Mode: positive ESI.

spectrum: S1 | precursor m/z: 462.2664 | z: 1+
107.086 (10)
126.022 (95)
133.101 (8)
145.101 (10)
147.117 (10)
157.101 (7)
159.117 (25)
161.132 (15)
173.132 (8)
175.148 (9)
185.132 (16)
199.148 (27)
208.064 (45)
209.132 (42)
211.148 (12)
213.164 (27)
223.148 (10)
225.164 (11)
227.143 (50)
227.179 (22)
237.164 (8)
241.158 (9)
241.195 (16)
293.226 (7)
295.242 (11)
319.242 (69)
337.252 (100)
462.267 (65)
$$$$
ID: Ion formula probably C26H40NO4S+. Retention 0.6 min. CE 30.

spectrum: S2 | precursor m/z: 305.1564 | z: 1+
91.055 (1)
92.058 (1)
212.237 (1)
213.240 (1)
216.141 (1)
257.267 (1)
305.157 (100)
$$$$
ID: The ion is C12H26NaO7+. Another ion of the same compound would help confirm this. Retention 0.6 min. CE 30.

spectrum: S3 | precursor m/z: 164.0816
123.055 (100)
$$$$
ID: The ion is C8H10N3O+. Retention 0.6 min. CE 30.

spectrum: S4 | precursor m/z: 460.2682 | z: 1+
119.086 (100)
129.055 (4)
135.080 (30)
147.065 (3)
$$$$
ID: Ranked ion formulas (unconfirmed): C26H38NO6+, score 0.74. Under C26H38NO6+: fragments: 135.080 C9H11O+, 129.055 C6H9O3+, 119.086 C9H11+. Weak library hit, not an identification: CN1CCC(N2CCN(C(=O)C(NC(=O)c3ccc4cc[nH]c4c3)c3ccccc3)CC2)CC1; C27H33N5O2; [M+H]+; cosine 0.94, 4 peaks. Retention 0.7 min. CE 30.

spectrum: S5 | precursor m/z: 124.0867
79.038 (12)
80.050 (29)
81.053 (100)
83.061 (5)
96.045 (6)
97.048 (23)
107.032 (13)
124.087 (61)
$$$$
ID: Ion C6H10N3+, likely [M+H]+ of C6H9N3; structure open. The spectrum may be mixed. Retention 0.8 min. CE 30.

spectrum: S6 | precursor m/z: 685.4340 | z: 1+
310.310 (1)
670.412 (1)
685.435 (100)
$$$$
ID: Likely Tris(2,4-di-tert-butylphenyl)phosphate, CC(C)(C)c1ccc(OP(=O)(Oc2ccc(C(C)(C)C)cc2C(C)(C)C)Oc2ccc(C(C)(C)C)cc2C(C)(C)C)c(C(C)(C)C)c1 (C42H63O4P, [M+Na]+). Another ion of the same compound would help confirm this. Retention 0.8 min. CE 30.

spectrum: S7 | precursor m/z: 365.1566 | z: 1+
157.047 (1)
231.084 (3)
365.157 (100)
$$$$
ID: Ion formula probably C14H30KO8+. Another ion of the same compound would help confirm this. Retention 0.8 min. CE 30.

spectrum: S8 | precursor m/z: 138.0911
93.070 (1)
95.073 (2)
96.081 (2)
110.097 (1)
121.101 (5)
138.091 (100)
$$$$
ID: Losses from the precursor: CO to 110.097, C2H2O to 96.081, CH3NO to 93.070. The ion is C8H12NO+. Retention 0.9 min. CE 30.

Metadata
Sample origin: Mus musculus
Instrument: Thermo Q Exactive HF-X Orbitrap
Extract: acetonitrile/methanol/water 4/4/2
Material: Liver
Genotype: wild type
Method: HILIC positive mode
Treatment: fed (control)
This injection: chromatography: HILIC; Merck ZIC-HILIC (2.1x100 mm, 3.5 μm)
Study: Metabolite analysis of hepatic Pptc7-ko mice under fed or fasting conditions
